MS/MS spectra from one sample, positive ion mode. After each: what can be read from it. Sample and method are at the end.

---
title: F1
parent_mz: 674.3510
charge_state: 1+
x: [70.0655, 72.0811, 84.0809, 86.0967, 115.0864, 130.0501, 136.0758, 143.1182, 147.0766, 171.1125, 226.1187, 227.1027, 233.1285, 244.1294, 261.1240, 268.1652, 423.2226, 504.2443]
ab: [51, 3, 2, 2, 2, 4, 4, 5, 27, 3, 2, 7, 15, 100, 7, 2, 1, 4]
[M+H]+ of C32H47N7O9; a weak lead is CC(N)C(=O)NC(C(=O)N1CCCC1C(=O)NC(Cc1ccc(O)cc1)C(=O)N1CCCC1C(=O)NC(CCC(N)=O)C(=O)O)C(C)C or something close to it. Likely class: Carboxylic acids and derivatives. (p = 0.56). tR 3.2 min.
Ranked candidates for C32H47N7O9 [M+H]+: CC(N)C(=O)NC(C(=O)N1CCCC1C(=O)NC(Cc1ccc(O)cc1)C(=O)N1CCCC1C(=O)NC(CCC(N)=O)C(=O)O)C(C)C (0.56) | other (0.44)
Annotated peaks: 70.0655 = C4H8N+ | 130.0501 = C5H8NO3+ | 143.1182 = C7H15N2O+ | 147.0766 = C5H11N2O3+ | 227.1027 = C10H15N2O4+ | 233.1285 = C13H17N2O2+ | 244.1294 = C10H18N3O4+ | 261.1240 = C14H17N2O3+

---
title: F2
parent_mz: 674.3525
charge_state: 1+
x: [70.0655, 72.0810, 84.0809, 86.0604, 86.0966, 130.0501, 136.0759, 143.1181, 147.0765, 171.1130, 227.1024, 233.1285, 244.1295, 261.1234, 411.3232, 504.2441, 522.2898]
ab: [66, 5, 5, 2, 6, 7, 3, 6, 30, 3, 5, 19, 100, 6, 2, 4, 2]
[M+H]+ of C32H47N7O9; a weak lead is CC(N)C(=O)NC(C(=O)N1CCCC1C(=O)NC(Cc1ccc(O)cc1)C(=O)N1CCCC1C(=O)NC(CCC(N)=O)C(=O)O)C(C)C or something close to it. Likely class: Carboxylic acids and derivatives. (p = 0.56). tR 3.1 min.
Ranked candidates for C32H47N7O9 [M+H]+: CC(N)C(=O)NC(C(=O)N1CCCC1C(=O)NC(Cc1ccc(O)cc1)C(=O)N1CCCC1C(=O)NC(CCC(N)=O)C(=O)O)C(C)C (0.56) | other (0.44)
Annotated peaks: 70.0655 = C4H8N+ | 72.0810 = C4H10N+ | 84.0809 = C5H10N+ | 86.0966 = C5H12N+ | 130.0501 = C5H8NO3+ | 143.1181 = C7H15N2O+ | 147.0765 = C5H11N2O3+ | 227.1024 = C10H15N2O4+ | 233.1285 = C13H17N2O2+ | 244.1295 = C10H18N3O4+ | 261.1234 = C14H17N2O3+

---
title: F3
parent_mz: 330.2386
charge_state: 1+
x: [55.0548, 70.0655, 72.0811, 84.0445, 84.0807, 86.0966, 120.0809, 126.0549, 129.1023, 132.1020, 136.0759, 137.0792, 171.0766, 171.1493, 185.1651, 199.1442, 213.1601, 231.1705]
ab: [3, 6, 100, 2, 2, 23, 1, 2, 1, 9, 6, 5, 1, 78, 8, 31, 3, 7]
C16H32N3O4+; most likely C16H31N3O4 as [M+H]+. No structure assigned. (p = 0.99). tR 3.2 min.
Ranked candidates for C16H31N3O4 [M+H]+: Val-Val-Leu, CC(C)CC(NC(=O)C(NC(=O)C(N)C(C)C)C(C)C)C(=O)O (0.29) | Val-Val-Ile, CCC(C)C(NC(=O)C(NC(=O)C(N)C(C)C)C(C)C)C(=O)O (0.18) | other (0.53)
Annotated peaks: 70.0655 = C4H8N+ | 72.0811 = C4H10N+ | 86.0966 = C5H12N+ | 132.1020 = C6H14NO2+ | 136.0759 = C8H10NO+ | 171.1493 = C9H19N2O+ | 185.1651 = C10H21N2O+ | 199.1442 = C10H19N2O2+ | 231.1705 = C11H23N2O3+

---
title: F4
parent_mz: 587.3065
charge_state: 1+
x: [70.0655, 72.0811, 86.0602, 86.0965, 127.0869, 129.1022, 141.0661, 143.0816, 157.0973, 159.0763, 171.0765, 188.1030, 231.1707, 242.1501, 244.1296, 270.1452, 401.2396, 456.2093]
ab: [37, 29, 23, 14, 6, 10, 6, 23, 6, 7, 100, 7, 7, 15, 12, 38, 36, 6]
Best ion formula, uncertain: C25H43N6O10+. (p = 0.53). tR 3.2 min.
Annotated peaks: 70.0655 = C4H8N+ | 72.0811 = C4H10N+ | 86.0602 = C4H8NO+ | 86.0965 = C5H12N+ | 127.0869 = C6H11N2O+ | 129.1022 = C6H13N2O+ | 141.0661 = C6H9N2O2+ | 143.0816 = C6H11N2O2+ | 157.0973 = C7H13N2O2+ | 159.0763 = C6H11N2O3+ | 171.0765 = C7H11N2O3+ | 188.1030 = C7H14N3O3+ | 231.1707 = C11H23N2O3+ | 242.1501 = C11H20N3O3+ | 244.1296 = C10H18N3O4+ | 270.1452 = C12H20N3O4+ | 456.2093 = C19H30N5O8+

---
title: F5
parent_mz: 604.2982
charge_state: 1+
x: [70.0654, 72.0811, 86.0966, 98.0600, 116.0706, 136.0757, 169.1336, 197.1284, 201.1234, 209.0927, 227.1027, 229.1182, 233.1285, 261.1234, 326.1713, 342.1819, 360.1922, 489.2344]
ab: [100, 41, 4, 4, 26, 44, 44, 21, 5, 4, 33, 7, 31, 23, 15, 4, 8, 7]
Likely beta-casochemotide-1, CC(C)C(NC(=O)C1CCCN1C(=O)C(N)Cc1ccc(O)cc1)C(=O)NC(CCC(=O)O)C(=O)N1CCCC1C(=O)O or a close isomer (C29H41N5O9, [M+H]+). (p = 0.77). tR 3.2 min.
Ranked candidates for C29H41N5O9 [M+H]+: beta-casochemotide-1, CC(C)C(NC(=O)C1CCCN1C(=O)C(N)Cc1ccc(O)cc1)C(=O)NC(CCC(=O)O)C(=O)N1CCCC1C(=O)O (0.77) | other (0.23)
Annotated peaks: 70.0654 = C4H8N+ | 72.0811 = C4H10N+ | 86.0966 = C5H12N+ | 116.0706 = C5H10NO2+ | 136.0757 = C8H10NO+ | 169.1336 = C9H17N2O+ | 197.1284 = C10H17N2O2+ | 201.1234 = C9H17N2O3+ | 227.1027 = C10H15N2O4+ | 229.1182 = C10H17N2O4+ | 233.1285 = C13H17N2O2+ | 261.1234 = C14H17N2O3+ | 326.1713 = C15H24N3O5+ | 342.1819 = C19H24N3O3+ | 360.1922 = C19H26N3O4+ | 489.2344 = C24H33N4O7+

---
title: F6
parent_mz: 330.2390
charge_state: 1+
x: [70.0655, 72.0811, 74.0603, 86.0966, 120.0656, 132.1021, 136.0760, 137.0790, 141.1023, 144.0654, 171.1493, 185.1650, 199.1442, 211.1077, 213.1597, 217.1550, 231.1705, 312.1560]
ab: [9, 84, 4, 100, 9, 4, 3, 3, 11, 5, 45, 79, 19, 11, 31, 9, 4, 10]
[M+H]+ of C16H31N3O4; a weak lead is Val-Val-Ile, CCC(C)C(NC(=O)C(NC(=O)C(N)C(C)C)C(C)C)C(=O)O or something close to it. Likely class: Polypeptides. (p = 0.52). tR 3.0 min.
Ranked candidates for C16H31N3O4 [M+H]+: Val-Val-Ile, CCC(C)C(NC(=O)C(NC(=O)C(N)C(C)C)C(C)C)C(=O)O (0.21) | Val-Ile-Val, CCC(C)C(NC(=O)C(N)C(C)C)C(=O)NC(C(=O)O)C(C)C (0.13) | other (0.66)
Annotated peaks: 70.0655 = C4H8N+ | 72.0811 = C4H10N+ | 86.0966 = C5H12N+ | 120.0656 = C4H10NO3+ | 141.1023 = C7H13N2O+ | 144.0654 = C6H10NO3+ | 171.1493 = C9H19N2O+ | 185.1650 = C10H21N2O+ | 199.1442 = C10H19N2O2+ | 213.1597 = C11H21N2O2+ | 217.1550 = C10H21N2O3+ | 231.1705 = C11H23N2O3+

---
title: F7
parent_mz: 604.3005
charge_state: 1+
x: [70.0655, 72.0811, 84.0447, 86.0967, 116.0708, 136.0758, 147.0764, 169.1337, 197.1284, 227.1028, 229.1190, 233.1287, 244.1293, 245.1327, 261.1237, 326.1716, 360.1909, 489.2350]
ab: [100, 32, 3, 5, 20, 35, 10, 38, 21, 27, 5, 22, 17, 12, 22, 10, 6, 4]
[M+H]+ of C29H41N5O9; a weak lead is beta-casochemotide-1, CC(C)C(NC(=O)C1CCCN1C(=O)C(N)Cc1ccc(O)cc1)C(=O)NC(CCC(=O)O)C(=O)N1CCCC1C(=O)O or something close to it. A better scan would help confirm this. (p = 0.60). tR 3.1 min.
Ranked candidates for C29H41N5O9 [M+H]+: beta-casochemotide-1, CC(C)C(NC(=O)C1CCCN1C(=O)C(N)Cc1ccc(O)cc1)C(=O)NC(CCC(=O)O)C(=O)N1CCCC1C(=O)O (0.60) | other (0.40)
Annotated peaks: 70.0655 = C4H8N+ | 72.0811 = C4H10N+ | 86.0967 = C5H12N+ | 116.0708 = C5H10NO2+ | 136.0758 = C8H10NO+ | 147.0764 = C5H11N2O3+ | 169.1337 = C9H17N2O+ | 197.1284 = C10H17N2O2+ | 227.1028 = C10H15N2O4+ | 229.1190 = C10H17N2O4+ | 233.1287 = C13H17N2O2+ | 244.1293 = C10H18N3O4+ | 245.1327 = C19H17+ | 261.1237 = C14H17N2O3+ | 326.1716 = C15H24N3O5+ | 360.1909 = C19H26N3O4+

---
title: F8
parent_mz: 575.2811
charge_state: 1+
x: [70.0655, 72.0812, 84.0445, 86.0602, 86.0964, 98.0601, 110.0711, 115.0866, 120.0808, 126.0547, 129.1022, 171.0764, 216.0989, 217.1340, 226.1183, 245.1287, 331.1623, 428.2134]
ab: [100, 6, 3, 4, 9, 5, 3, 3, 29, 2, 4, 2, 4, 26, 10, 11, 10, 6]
Likely NC(=O)CCC(NC(=O)C1CCCN1C(=O)C1CCCN1C(=O)C(N)Cc1ccccc1)C(=O)NC(CO)C(=O)O or a close isomer (C27H38N6O8, [M+H]+). Likely class: Polypeptides. (p = 0.73). tR 3.2 min.
Ranked candidates for C27H38N6O8 [M+H]+: NC(=O)CCC(NC(=O)C1CCCN1C(=O)C1CCCN1C(=O)C(N)Cc1ccccc1)C(=O)NC(CO)C(=O)O (0.73) | other (0.27)
Annotated peaks: 70.0655 = C4H8N+ | 72.0812 = C4H10N+ | 86.0964 = C5H12N+ | 98.0601 = C5H8NO+ | 120.0808 = C8H10N+ | 216.0989 = C8H14N3O4+ | 217.1340 = C13H17N2O+ | 226.1183 = C10H16N3O3+ | 245.1287 = C14H17N2O2+ | 331.1623 = C13H23N4O6+ | 428.2134 = C18H30N5O7+

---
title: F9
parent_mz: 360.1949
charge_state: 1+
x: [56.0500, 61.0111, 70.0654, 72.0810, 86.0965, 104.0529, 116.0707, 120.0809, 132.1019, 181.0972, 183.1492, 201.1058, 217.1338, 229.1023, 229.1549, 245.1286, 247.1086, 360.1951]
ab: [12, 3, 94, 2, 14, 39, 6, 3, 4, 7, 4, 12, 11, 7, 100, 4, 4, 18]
C16H30N3O4S+; most likely C16H29N3O4S as [M+H]+. No structure assigned. Likely class: Carboxylic acids and derivatives. (p = 0.90). tR 3.1 min.
Ranked candidates for C16H29N3O4S [M+H]+: Met-Pro-Leu, CSCCC(N)C(=O)N1CCCC1C(=O)NC(CC(C)C)C(=O)O (0.20) | Met-Pro-Ile, CCC(C)C(NC(=O)C1CCCN1C(=O)C(N)CCSC)C(=O)O (0.17) | other (0.63)
Annotated peaks: 56.0500 = C3H6N+ | 70.0654 = C4H8N+ | 86.0965 = C5H12N+ | 104.0529 = C4H10NS+ | 116.0707 = C5H10NO2+ | 132.1019 = C6H14NO2+ | 181.0972 = C9H13N2O2+ | 183.1492 = C10H19N2O+ | 201.1058 = C9H17N2OS+ | 217.1338 = C13H17N2O+ | 229.1549 = C11H21N2O3+ | 245.1286 = C14H17N2O2+ | 360.1951 = C16H30N3O4S+ precursor

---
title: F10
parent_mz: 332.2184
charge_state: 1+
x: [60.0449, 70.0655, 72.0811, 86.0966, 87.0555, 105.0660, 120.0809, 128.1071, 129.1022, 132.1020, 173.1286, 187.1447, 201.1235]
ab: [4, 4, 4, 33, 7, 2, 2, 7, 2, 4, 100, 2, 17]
[M+H]+ of C15H29N3O5; a weak lead is Ser-Ile-Leu, CCC(C)C(NC(=O)C(N)CO)C(=O)NC(CC(C)C)C(=O)O or something close to it. Likely class: Carboxylic acids and derivatives. (p = 0.51). tR 3.1 min.
Ranked candidates for C15H29N3O5 [M+H]+: Ser-Ile-Ile, CCC(C)C(NC(=O)C(NC(=O)C(N)CO)C(C)CC)C(=O)O (0.16) | Ser-Ile-Leu, CCC(C)C(NC(=O)C(N)CO)C(=O)NC(CC(C)C)C(=O)O (0.10) | Ser-Leu-Leu, CC(C)CC(NC(=O)C(CC(C)C)NC(=O)C(N)CO)C(=O)O (0.04) | Ser-Leu-Ile, CCC(C)C(NC(=O)C(CC(C)C)NC(=O)C(N)CO)C(=O)O (0.04) | other (0.66)
Annotated peaks: 60.0449 = C2H6NO+ | 72.0811 = C4H10N+ | 86.0966 = C5H12N+ | 87.0555 = C3H7N2O+ | 128.1071 = C7H14NO+ | 173.1286 = C8H17N2O2+ | 201.1235 = C9H17N2O3+

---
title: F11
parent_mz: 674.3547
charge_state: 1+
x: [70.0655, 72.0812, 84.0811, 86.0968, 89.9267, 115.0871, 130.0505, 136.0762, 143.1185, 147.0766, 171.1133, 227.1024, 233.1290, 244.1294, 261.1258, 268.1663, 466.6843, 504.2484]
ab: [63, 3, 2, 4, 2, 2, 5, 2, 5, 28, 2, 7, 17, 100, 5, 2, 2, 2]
[M+H]+ of C32H47N7O9; a weak lead is CC(N)C(=O)NC(C(=O)N1CCCC1C(=O)NC(Cc1ccc(O)cc1)C(=O)N1CCCC1C(=O)NC(CCC(N)=O)C(=O)O)C(C)C or something close to it. Likely class: Carboxylic acids and derivatives. (p = 0.56). tR 3.1 min.
Ranked candidates for C32H47N7O9 [M+H]+: CC(N)C(=O)NC(C(=O)N1CCCC1C(=O)NC(Cc1ccc(O)cc1)C(=O)N1CCCC1C(=O)NC(CCC(N)=O)C(=O)O)C(C)C (0.56) | other (0.44)
Annotated peaks: 70.0655 = C4H8N+ | 86.0968 = C5H12N+ | 130.0505 = C5H8NO3+ | 143.1185 = C7H15N2O+ | 147.0766 = C5H11N2O3+ | 227.1024 = C10H15N2O4+ | 233.1290 = C13H17N2O2+ | 244.1294 = C10H18N3O4+

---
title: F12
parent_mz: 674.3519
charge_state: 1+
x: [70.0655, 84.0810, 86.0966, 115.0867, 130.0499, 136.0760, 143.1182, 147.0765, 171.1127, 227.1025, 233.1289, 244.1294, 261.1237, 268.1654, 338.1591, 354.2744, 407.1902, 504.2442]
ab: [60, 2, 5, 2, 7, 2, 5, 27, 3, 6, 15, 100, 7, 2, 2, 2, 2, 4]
[M+H]+ of C32H47N7O9; a weak lead is CC(N)C(=O)NC(C(=O)N1CCCC1C(=O)NC(Cc1ccc(O)cc1)C(=O)N1CCCC1C(=O)NC(CCC(N)=O)C(=O)O)C(C)C or something close to it. (p = 0.56). tR 3.1 min.
Ranked candidates for C32H47N7O9 [M+H]+: CC(N)C(=O)NC(C(=O)N1CCCC1C(=O)NC(Cc1ccc(O)cc1)C(=O)N1CCCC1C(=O)NC(CCC(N)=O)C(=O)O)C(C)C (0.56) | other (0.44)
Annotated peaks: 70.0655 = C4H8N+ | 86.0966 = C5H12N+ | 130.0499 = C5H8NO3+ | 143.1182 = C7H15N2O+ | 147.0765 = C5H11N2O3+ | 227.1025 = C10H15N2O4+ | 233.1289 = C13H17N2O2+ | 244.1294 = C10H18N3O4+ | 261.1237 = C14H17N2O3+

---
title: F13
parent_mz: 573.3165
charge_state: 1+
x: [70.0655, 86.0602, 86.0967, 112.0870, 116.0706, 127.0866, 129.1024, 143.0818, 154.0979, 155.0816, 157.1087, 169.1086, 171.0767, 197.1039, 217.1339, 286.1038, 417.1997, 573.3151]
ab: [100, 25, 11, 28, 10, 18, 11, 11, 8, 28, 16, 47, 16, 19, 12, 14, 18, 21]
[M+H]+ of C27H40N8O6; a weak lead is NC(N)=NCCCC(N)C(=O)NCC(=O)N1CCCC1C(=O)NC(Cc1ccccc1)C(=O)N1CCCC1C(=O)O or something close to it. (p = 0.52). tR 3.0 min.
Ranked candidates for C27H40N8O6 [M+H]+: NC(N)=NCCCC(N)C(=O)NCC(=O)N1CCCC1C(=O)NC(Cc1ccccc1)C(=O)N1CCCC1C(=O)O (0.42) | other (0.58)
Annotated peaks: 70.0655 = C4H8N+ | 86.0602 = C4H8NO+ | 86.0967 = C5H12N+ | 112.0870 = C5H10N3+ | 116.0706 = C5H10NO2+ | 127.0866 = C6H11N2O+ | 129.1024 = C6H13N2O+ | 143.0818 = C6H11N2O2+ | 154.0979 = C7H12N3O+ | 155.0816 = C7H11N2O2+ | 157.1087 = C6H13N4O+ | 169.1086 = C7H13N4O+ | 171.0767 = C7H11N2O3+ | 197.1039 = C8H13N4O2+ | 217.1339 = C13H17N2O+ | 417.1997 = C18H25N8O4+ | 573.3151 = C27H41N8O6+ precursor

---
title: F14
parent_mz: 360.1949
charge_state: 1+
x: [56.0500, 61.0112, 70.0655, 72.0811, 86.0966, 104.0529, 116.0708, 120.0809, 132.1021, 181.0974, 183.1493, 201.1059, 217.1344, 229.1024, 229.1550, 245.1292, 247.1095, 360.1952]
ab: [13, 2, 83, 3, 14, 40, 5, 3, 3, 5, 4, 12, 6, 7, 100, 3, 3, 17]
C16H30N3O4S+; most likely C16H29N3O4S as [M+H]+. No structure assigned. Likely class: Carboxylic acids and derivatives. (p = 0.90). tR 3.0 min.
Ranked candidates for C16H29N3O4S [M+H]+: Met-Pro-Leu, CSCCC(N)C(=O)N1CCCC1C(=O)NC(CC(C)C)C(=O)O (0.20) | Met-Pro-Ile, CCC(C)C(NC(=O)C1CCCN1C(=O)C(N)CCSC)C(=O)O (0.17) | other (0.63)
Annotated peaks: 56.0500 = C3H6N+ | 70.0655 = C4H8N+ | 86.0966 = C5H12N+ | 104.0529 = C4H10NS+ | 116.0708 = C5H10NO2+ | 181.0974 = C9H13N2O2+ | 201.1059 = C9H17N2OS+ | 217.1344 = C13H17N2O+ | 229.1550 = C11H21N2O3+ | 360.1952 = C16H30N3O4S+ precursor

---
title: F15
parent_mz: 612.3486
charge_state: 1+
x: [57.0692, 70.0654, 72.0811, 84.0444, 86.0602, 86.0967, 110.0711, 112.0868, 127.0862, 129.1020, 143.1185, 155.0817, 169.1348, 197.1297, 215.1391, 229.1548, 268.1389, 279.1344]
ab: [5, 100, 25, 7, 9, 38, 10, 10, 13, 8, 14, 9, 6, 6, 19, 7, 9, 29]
Best ion formula, uncertain: C26H46N9O8+. A better scan would help confirm this. (p = 0.66). tR 3.2 min.
Annotated peaks: 57.0692 = C4H9+ | 70.0654 = C4H8N+ | 72.0811 = C4H10N+ | 84.0444 = C4H6NO+ | 86.0602 = C4H8NO+ | 86.0967 = C5H12N+ | 110.0711 = C5H8N3+ | 112.0868 = C5H10N3+ | 127.0862 = C6H11N2O+ | 129.1020 = C6H13N2O+ | 143.1185 = C7H15N2O+ | 155.0817 = C7H11N2O2+ | 215.1391 = C10H19N2O3+ | 229.1548 = C11H21N2O3+ | 268.1389 = C10H22NO7+

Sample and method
Species: Bacteroides thetaiotaomicron
Acquired on: Q Exactive
Preparation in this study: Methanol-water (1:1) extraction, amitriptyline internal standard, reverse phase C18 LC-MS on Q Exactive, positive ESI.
Strain: VPI-5482
Extract: methanol-water (1:1)
Treatment: reference chemical mix
Dose: 50 uL
Material: culture supernatant
Time: 0 h
Medium: diluted BHI
Setting: anaerobic
Method: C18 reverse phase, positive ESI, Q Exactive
Title: Bacteroides thetaiotaomicron
